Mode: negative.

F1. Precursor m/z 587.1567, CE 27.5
- 59.0138 | 12 = C2H3O2-
- 109.0296 | 22 = C6H5O2-
- 121.0298 | 8 = C7H5O2-
- 123.0453 | 11 = C7H7O2-
- 125.0246 | 38 = C6H5O3-
- 135.0454 | 8 = C8H7O2-
- 137.0247 | 17 = C7H5O3-
- 145.0297 | 8 = C9H5O2-
- 149.0245 | 12 = C8H5O3-
- 151.0402 | 12 = C8H7O3-
- 164.0481 | 14 = C9H8O3-•
- 165.0194 | 7 = C8H5O4-
- 179.0716 | 10 = C10H11O3-
- 203.0714 | 11 = C12H11O3-
- 205.0508 | 7 = C11H9O4-
- 245.0823 | 15 = C14H13O4-
- 255.0665 | 8 = C15H11O4-
- 256.0742 | 14 = C15H12O4-•
- 271.0615 | 9 = C15H11O5-
- 271.0977 | 18 = C16H15O4-
- 289.0721 | 95 = C15H13O6-
- 315.0876 | 100 = C17H15O6-
Assignment: Tentative composition C32H27O11-. Confidence 0.58.

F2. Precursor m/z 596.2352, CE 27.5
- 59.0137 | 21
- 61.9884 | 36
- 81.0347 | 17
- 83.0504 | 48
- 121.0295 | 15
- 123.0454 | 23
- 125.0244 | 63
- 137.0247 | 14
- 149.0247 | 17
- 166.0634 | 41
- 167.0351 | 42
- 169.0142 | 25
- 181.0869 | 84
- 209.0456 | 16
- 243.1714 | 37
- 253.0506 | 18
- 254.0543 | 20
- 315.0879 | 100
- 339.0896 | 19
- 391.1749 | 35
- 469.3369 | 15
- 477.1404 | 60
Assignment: Small ions: 125.0244 C6H5O3-, 123.0454 C7H7O2-, 83.0504 C5H7O-, 81.0347 C5H5O-, 59.0137 C2H3O2-.

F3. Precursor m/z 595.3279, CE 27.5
- 111.0453 | 6 = C6H7O2-
- 113.0974 | 3
- 166.0271 | 4
- 181.0872 | 26 = C10H13O3-
- 205.1233 | 7 = C13H17O2-
- 208.0741 | 13 = C11H12O4-•
- 247.0977 | 8 = C14H15O4-
- 359.1865 | 100 = C21H27O5-
- 360.1895 | 10
- 413.2334 | 25 = C25H33O5-
- 595.3289 | 4 = precursor
Assignment: Tentative composition C35H47O8-. Confidence 0.51.

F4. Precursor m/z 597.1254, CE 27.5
- 59.0137 | 7 = C2H3O2-
- 61.9883 | 7
- 71.0139 | 6 = C3H3O2-
- 101.0244 | 3 = C4H5O3-
- 109.0296 | 33 = C6H5O2-
- 123.0451 | 8 = C7H7O2-
- 149.0243 | 6 = C8H5O3-
- 153.0195 | 42 = C7H5O4-
- 165.0190 | 4 = C8H5O4-
- 165.0558 | 20 = C9H9O3-
- 241.0508 | 16 = C14H9O4-
- 255.0304 | 4
- 269.0457 | 28 = C15H9O5-
- 271.0256 | 4
- 285.0408 | 5 = C15H9O6-
- 297.0624 | 7 = C13H13O8-
- 298.0483 | 45 = C16H10O6-•
- 299.0201 | 4
- 299.0554 | 28
- 392.1794 | 5
- 553.2277 | 5
- 597.1248 | 100 = precursor
Assignment: Tentative composition C29H25O14-. Confidence 0.87.

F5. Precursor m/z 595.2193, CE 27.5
- 83.0138 | 4 = C4H3O2-
- 85.0296 | 3
- 111.0452 | 16 = C6H7O2-
- 113.0975 | 8 = C7H13O-
- 116.9289 | 4
- 165.0919 | 4 = C10H13O2-
- 179.0716 | 5 = C10H11O3-
- 181.0871 | 83 = C10H13O3-
- 183.0662 | 5 = C9H11O4-
- 207.0663 | 9 = C11H11O4-
- 209.0821 | 9 = C11H13O4-
- 221.0820 | 5 = C12H13O4-
- 223.0611 | 12 = C11H11O5-
- 247.0605 | 4
- 315.1964 | 5 = C20H27O3-
- 359.1487 | 7
- 359.1873 | 41 = C21H27O5-
- 360.1895 | 3
- 387.1825 | 3
- 411.1453 | 3
- 507.1653 | 3
- 595.2191 | 100 = precursor
Assignment: Likely formula C32H36O11 ([M-H]-, ion C32H35O11-). Confidence 0.90.

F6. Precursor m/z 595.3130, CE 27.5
- 59.0138 | 74 = C2H3O2-
- 61.9884 | 14
- 71.0138 | 7 = C3H3O2-
- 73.0295 | 4
- 101.0244 | 4 = C4H5O3-
- 102.9860 | 8
- 137.0974 | 5 = C9H13O-
- 139.1131 | 31 = C9H15O-
- 181.1235 | 15 = C11H17O2-
- 183.1028 | 41 = C10H15O3-
- 199.1339 | 8 = C11H19O3-
- 225.1134 | 25 = C12H17O4-
- 243.1237 | 100 = C12H19O5-
- 244.1273 | 4
- 283.0494 | 6
- 285.1344 | 32 = C14H21O6-
- 315.1450 | 8 = C15H23O7-
- 345.1163 | 6
- 345.1549 | 44 = C16H25O8-
- 405.1769 | 27 = C18H29O10-
- 507.1704 | 5
- 595.3132 | 81 = precursor
Assignment: Tentative composition C31H47O11-. Confidence 0.78.

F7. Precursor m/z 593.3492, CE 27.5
- 61.9883 | 2
- 78.9591 | 14
- 96.9602 | 6
- 96.9700 | 3
- 125.0971 | 1 = C8H13O-
- 133.0296 | 13 = C8H5O2-
- 134.0375 | 2
- 135.0452 | 4 = C8H7O2-
- 137.0248 | 2 = C7H5O3-
- 152.9958 | 17
- 161.0244 | 28 = C9H5O3-
- 178.0277 | 1
- 179.0349 | 2 = C9H7O4-
- 223.0023 | 3
- 241.0113 | 5
- 277.2181 | 9 = C18H29O2-
- 313.2386 | 1
- 315.0494 | 4
- 457.3344 | 2 = C29H45O4-
- 499.3193 | 1
- 549.3679 | 1
- 593.3505 | 100 = precursor
Assignment: Tentative composition C36H49O7-. Confidence 0.58.

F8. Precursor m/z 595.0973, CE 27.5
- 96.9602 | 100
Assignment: Likely inorganic or metal-containing ion. Confidence 0.65.

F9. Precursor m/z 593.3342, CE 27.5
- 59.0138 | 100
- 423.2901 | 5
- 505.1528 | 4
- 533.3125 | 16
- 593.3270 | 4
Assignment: Precursor loses C2H4O2 to 533.3125. Small ions: 59.0138 C2H3O2-. Tentative formulas, best first: C33H45N4O6- (85% of fragment height). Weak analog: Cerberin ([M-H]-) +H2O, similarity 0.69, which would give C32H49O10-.

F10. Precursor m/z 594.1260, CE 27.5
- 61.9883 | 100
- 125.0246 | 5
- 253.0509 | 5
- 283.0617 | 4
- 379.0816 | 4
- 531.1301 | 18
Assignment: Tentative formulas, best first: C29H24NO13- (92% of fragment height). Assuming C29H24NO13-: assigned ions: 253.0509 C15H9O4-, 125.0246 C6H5O3-.

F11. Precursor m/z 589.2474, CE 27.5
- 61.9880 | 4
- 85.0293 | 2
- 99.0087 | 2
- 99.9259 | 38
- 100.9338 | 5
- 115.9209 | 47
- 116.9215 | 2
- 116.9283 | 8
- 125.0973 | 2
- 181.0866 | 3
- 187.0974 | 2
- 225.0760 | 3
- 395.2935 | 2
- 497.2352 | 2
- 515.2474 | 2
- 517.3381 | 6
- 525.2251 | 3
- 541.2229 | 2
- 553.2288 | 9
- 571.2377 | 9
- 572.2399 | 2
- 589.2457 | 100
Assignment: Precursor loses H2O to 571.2377. Small ions: 125.0973 C8H13O-, 99.0087 C4H3O3-.

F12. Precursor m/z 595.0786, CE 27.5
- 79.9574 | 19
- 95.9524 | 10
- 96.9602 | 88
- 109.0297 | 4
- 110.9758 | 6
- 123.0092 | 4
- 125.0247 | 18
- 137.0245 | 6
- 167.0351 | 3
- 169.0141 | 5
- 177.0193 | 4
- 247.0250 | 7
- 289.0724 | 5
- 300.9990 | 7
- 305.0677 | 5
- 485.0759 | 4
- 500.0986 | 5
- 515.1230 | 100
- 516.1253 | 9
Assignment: Precursor loses SO3 to 515.1230. Small ions: 125.0247 C6H5O3-.

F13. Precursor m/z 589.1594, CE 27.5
- 59.0138 | 3
- 79.9574 | 8
- 96.9601 | 100 = HO4S-
- 110.9758 | 4
- 111.0088 | 4
- 589.1597 | 59 = precursor
Assignment: Likely formula C25H34O14S ([M-H]-, ion C25H33O14S-). Confidence 0.81.

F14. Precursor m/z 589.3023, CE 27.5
- 111.0453 | 5 = C6H7O2-
- 181.0872 | 13 = C10H13O3-
- 195.0663 | 3
- 205.0504 | 4
- 221.0456 | 20 = C11H9O5-
- 223.0612 | 100 = C11H11O5-
- 224.0646 | 3
- 277.1083 | 11 = C15H17O5-
- 353.1613 | 6 = C18H25O7-
- 459.2023 | 12 = C25H31O8-
- 589.3025 | 8 = precursor
Assignment: Tentative composition C32H45O10-. Confidence 0.60.

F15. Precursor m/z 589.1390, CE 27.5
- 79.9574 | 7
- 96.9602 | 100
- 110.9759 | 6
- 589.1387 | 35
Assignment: Tentative formulas, best first: C20H33N2O14S2- (100% of fragment height).

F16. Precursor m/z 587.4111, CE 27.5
- 117.0348 | 25 = C8H5O-
- 119.0504 | 3 = C8H7O-
- 121.0297 | 4 = C7H5O2-
- 133.0297 | 2
- 145.0297 | 66 = C9H5O2-
- 161.0246 | 4 = C9H5O3-
- 587.4119 | 100 = precursor
Assignment: Likely formula C39H56O4 ([M-H]-, ion C39H55O4-). Confidence 0.86.

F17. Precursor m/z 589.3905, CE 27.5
- 117.0348 | 32 = C8H5O-
- 119.0502 | 5 = C8H7O-
- 121.0296 | 16 = C7H5O2-
- 123.0454 | 6 = C7H7O2-
- 133.0298 | 4 = C8H5O2-
- 134.0378 | 4
- 145.0297 | 77 = C9H5O2-
- 161.0246 | 8 = C9H5O3-
- 162.0322 | 10 = C9H6O3-•
- 163.0403 | 4 = C9H7O3-
- 285.1503 | 6 = C18H21O3-
- 353.2123 | 3 = C23H29O3-
- 365.2130 | 4 = C24H29O3-
- 367.2282 | 7 = C24H31O3-
- 421.2744 | 5 = C28H37O3-
- 435.2930 | 3
- 489.2989 | 26
- 490.3056 | 5
- 543.3497 | 7 = C36H47O4- loss of C2H6O
- 557.3622 | 16
- 572.3892 | 8 = C38H52O4-•
- 589.3898 | 100 = precursor
Assignment: Likely formula C38H54O5 ([M-H]-, ion C38H53O5-). Confidence 0.79.

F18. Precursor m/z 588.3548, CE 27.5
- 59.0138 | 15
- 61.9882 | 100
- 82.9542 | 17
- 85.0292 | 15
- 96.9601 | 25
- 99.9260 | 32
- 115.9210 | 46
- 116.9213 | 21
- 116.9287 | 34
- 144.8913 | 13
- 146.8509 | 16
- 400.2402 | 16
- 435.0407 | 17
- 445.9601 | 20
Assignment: Small ions: 85.0292 C4H5O2-, 59.0138 C2H3O2-.

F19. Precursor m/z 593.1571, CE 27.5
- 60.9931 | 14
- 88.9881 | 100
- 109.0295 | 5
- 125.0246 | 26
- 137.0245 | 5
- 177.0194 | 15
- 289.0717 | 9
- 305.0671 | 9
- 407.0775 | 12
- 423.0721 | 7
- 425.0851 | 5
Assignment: Small ions: 125.0246 C6H5O3-. Tentative formulas, best first: C33H25N2O9- (100% of fragment height).

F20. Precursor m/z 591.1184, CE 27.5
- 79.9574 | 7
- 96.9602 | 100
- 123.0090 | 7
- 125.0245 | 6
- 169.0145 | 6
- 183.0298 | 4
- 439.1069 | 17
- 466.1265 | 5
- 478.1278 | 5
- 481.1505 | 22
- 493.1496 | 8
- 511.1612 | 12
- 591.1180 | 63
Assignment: Precursor loses SO3 to 511.1612. Small ions: 125.0245 C6H5O3-. Tentative formulas, best first: C27H27O13S- (97% of fragment height).

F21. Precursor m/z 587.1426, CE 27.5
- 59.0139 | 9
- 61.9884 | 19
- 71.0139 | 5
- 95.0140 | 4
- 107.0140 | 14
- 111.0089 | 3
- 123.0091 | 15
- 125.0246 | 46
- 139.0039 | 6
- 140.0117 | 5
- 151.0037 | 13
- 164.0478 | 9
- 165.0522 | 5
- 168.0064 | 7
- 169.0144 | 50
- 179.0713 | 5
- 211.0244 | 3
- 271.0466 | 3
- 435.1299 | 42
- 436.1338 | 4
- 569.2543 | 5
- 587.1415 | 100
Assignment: Small ions: 125.0246 C6H5O3-, 111.0089 C5H3O3-, 95.0140 C5H3O2-, 71.0139 C3H3O2-, 59.0139 C2H3O2-.

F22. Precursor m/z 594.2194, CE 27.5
- 59.0139 | 29 = C2H3O2-
- 61.9882 | 15
- 69.0371 | 13
- 69.0413 | 19
- 71.0138 | 30 = C3H3O2-
- 89.0244 | 30 = C3H5O3-
- 101.0244 | 14 = C4H5O3-
- 125.0245 | 17 = C6H5O3-
- 136.0166 | 46 = C7H4O3-•
- 151.0402 | 82 = C8H7O3-
- 177.0553 | 11 = C10H9O3-
- 181.0508 | 9 = C9H9O4-
- 267.0659 | 18 = C16H11O4-
- 268.0742 | 46 = C16H12O4-•
- 283.0978 | 44 = C17H15O4-
- 293.0880 | 18 = C11H17O9-
- 301.1080 | 36 = C17H17O5-
- 326.1153 | 15 = C19H18O5-•
- 341.1375 | 19
- 359.1501 | 100 = C20H23O6-
- 389.1599 | 65 = C21H25O7-
- 577.1882 | 12
Assignment: Tentative composition C28H36NO13-. Confidence 0.84.

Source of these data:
Study organism: Callistemon rigidus
Mass spectrometer: Q Exactive
Data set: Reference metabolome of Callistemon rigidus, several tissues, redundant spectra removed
